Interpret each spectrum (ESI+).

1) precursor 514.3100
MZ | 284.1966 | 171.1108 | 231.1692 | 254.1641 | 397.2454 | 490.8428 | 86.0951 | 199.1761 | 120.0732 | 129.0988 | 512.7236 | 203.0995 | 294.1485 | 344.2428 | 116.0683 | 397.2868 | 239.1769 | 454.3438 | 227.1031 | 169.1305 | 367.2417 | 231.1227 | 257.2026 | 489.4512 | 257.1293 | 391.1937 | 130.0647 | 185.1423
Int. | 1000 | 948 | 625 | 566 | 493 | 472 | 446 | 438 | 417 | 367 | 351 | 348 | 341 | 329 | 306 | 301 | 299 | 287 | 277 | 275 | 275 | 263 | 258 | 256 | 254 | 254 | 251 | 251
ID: Low-mass fragments fit 130.0647 C9H8N+, 86.0951 C5H12N+. Eluted at 4.2 min.

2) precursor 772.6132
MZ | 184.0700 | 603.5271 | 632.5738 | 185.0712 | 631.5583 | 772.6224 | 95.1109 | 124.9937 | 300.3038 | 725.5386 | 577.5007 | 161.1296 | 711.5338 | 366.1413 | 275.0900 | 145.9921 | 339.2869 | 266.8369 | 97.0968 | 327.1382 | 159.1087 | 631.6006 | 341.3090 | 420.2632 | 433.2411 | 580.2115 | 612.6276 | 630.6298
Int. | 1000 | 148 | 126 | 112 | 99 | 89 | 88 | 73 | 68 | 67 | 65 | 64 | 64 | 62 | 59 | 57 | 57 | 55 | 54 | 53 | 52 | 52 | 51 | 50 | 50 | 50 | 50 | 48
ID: Ion formula probably C44H87NO7P+. A better scan would help confirm this. Eluted at 7.7 min.

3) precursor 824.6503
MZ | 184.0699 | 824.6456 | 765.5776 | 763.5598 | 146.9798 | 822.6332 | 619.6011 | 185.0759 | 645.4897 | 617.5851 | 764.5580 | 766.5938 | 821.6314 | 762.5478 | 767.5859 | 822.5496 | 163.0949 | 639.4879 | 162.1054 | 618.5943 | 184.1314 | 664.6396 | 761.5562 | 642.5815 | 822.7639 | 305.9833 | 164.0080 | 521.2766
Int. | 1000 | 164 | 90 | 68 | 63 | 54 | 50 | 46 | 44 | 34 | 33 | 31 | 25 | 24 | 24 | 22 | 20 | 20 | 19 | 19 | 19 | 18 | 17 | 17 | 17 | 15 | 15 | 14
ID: Ion formula probably C48H91NO7P+. A better scan would help confirm this. Eluted at 9.0 min.

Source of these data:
Source: Homo sapiens
Mass spectrometer: maXis
Clinical group: cystic fibrosis
Extract: ethyl acetate and methanol
Material: sputum
Method: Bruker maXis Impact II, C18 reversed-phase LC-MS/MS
Study: Longitudinal CF Sputum Samples
MassIVE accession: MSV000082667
